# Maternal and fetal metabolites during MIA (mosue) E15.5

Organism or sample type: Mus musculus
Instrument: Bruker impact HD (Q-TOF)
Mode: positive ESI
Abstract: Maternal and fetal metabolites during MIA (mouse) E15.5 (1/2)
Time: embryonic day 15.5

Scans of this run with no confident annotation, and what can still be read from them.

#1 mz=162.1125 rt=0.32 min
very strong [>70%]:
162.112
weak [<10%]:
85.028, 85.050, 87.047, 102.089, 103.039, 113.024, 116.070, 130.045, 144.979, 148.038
Composition C7H16NO3+; not identified further.

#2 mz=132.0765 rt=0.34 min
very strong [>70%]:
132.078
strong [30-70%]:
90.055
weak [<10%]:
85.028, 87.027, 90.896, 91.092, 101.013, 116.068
Low-mass fragments fit 90.055 C3H8NO2+, 85.028 C4H5O2+.

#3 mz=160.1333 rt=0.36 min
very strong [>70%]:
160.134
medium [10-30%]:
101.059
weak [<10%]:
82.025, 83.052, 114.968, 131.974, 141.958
Composition C8H18NO2+; not identified further.

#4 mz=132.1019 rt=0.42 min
very strong [>70%]:
86.096 [C5H12N+], 132.102 [C6H14NO2+ precursor]
weak [<10%]:
79.933, 84.014, 87.102, 90.050, 93.018, 98.974, 108.986, 114.058, 119.998, 129.034
Likely formula C6H13NO2 ([M+H]+, ion C6H14NO2+). Class: Carboxylic acids and derivatives. This scan alone may not settle the call.
Possible structures for C6H13NO2 [M+H]+ (probability): 9% 2-(propylamino)propanoic acid, CCCNC(C)C(=O)O; 8% Leucine, CC(C)CC(N)C(=O)O; 83% not listed

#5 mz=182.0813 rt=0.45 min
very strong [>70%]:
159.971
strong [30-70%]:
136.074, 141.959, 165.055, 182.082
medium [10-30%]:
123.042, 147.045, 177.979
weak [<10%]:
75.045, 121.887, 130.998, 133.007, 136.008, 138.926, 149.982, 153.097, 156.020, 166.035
Composition C9H12NO3+; not identified further. Some main peaks are unassigned, so the spectrum may be mixed.

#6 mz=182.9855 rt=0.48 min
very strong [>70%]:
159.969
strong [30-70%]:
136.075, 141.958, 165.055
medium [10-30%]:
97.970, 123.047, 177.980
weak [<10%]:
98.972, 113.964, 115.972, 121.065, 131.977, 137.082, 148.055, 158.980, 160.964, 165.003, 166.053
Likely inorganic or metal-containing ion.

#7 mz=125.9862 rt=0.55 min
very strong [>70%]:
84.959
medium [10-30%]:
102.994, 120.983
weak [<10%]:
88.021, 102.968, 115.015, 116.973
Reads as calcium adduct ion (CaC3H4NO2+).

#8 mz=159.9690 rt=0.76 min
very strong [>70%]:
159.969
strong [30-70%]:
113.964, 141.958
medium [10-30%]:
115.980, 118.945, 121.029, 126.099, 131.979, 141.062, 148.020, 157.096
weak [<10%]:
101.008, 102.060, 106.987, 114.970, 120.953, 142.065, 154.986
Likely inorganic or metal-containing ion. This scan alone may not settle the call.

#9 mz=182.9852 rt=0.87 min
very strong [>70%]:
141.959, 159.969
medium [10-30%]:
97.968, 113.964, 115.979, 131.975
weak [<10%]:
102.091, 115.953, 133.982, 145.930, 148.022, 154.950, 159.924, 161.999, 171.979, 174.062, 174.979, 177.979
Likely inorganic or metal-containing ion.

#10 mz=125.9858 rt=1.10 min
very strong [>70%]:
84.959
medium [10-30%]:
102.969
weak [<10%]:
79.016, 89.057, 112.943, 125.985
Reads as calcium adduct ion (CaC3H4NO2+). This scan alone may not settle the call.

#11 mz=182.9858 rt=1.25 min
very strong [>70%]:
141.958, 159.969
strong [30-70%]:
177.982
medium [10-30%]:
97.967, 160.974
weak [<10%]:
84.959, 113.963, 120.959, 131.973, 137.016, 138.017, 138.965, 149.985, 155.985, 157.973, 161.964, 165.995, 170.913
Likely inorganic or metal-containing ion.

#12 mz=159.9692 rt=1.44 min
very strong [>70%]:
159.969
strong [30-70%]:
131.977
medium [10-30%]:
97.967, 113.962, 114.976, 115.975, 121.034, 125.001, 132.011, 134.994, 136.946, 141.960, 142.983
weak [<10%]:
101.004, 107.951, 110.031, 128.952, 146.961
Best ion formula, uncertain: C4H2NO4S+. This scan alone may not settle the call.

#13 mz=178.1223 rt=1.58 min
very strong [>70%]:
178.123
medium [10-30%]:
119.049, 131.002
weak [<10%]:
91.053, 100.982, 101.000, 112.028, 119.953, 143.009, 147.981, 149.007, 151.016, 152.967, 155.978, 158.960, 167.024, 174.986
Best ion formula, uncertain: C11H16NO+.

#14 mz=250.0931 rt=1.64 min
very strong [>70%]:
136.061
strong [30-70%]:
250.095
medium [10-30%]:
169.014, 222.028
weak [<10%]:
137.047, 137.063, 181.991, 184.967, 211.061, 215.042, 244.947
No confident match or formula.

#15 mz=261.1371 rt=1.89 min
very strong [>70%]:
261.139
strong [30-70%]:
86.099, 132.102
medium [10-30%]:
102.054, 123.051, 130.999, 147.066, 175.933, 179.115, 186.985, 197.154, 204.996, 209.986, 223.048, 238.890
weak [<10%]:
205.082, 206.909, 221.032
Low-mass fragments fit 132.102 C6H14NO2+, 102.054 C4H8NO2+.

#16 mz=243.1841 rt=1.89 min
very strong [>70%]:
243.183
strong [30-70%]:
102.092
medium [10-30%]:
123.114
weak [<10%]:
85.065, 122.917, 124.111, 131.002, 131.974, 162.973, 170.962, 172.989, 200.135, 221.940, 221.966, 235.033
Low-mass fragments fit 102.092 C5H12NO+.

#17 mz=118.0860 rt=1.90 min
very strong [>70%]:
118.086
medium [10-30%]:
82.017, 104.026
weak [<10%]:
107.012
Composition C5H12NO2+; not identified further.

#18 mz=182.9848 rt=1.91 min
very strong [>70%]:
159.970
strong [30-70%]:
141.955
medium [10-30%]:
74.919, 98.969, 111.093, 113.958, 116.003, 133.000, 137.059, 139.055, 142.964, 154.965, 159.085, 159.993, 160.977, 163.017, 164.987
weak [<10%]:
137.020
Likely inorganic or metal-containing ion. This scan alone may not settle the call.

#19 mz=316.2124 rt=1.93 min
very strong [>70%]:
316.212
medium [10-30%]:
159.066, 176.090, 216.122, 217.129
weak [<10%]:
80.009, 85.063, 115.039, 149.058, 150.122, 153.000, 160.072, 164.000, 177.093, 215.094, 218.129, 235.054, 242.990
Likely formula C16H29NO5 ([M+H]+, ion C16H30NO5+).

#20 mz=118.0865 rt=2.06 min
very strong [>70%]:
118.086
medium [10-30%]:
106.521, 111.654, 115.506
Best ion formula, uncertain: C5H12NO2+. This scan alone may not settle the call.

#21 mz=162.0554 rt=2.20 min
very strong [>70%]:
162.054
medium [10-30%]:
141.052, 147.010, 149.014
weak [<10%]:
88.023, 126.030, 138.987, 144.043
Best ion formula, uncertain: C9H8NO2+. This scan alone may not settle the call.

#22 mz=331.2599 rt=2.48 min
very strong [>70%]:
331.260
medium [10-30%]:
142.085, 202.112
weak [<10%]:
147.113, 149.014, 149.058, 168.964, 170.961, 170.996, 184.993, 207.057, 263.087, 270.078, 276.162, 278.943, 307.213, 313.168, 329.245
Best ion formula, uncertain: C17H35N2O4+. This scan alone may not settle the call.

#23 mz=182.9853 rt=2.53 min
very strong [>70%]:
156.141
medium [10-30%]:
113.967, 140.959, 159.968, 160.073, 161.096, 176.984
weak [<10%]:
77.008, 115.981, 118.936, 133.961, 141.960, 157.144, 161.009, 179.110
Likely inorganic or metal-containing ion. This scan alone may not settle the call.

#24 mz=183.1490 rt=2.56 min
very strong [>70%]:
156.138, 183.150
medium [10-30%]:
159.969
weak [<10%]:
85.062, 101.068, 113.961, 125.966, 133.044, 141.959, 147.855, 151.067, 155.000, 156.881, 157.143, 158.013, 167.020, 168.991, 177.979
Losses from the precursor: HCN to 156.138. Low-mass fragments fit 156.138 C9H18NO+.

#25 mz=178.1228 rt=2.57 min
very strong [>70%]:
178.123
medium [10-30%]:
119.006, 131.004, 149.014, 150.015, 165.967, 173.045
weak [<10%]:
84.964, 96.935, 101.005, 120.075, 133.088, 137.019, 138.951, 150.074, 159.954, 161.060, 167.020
Composition C11H16NO+; not identified further. This scan alone may not settle the call.
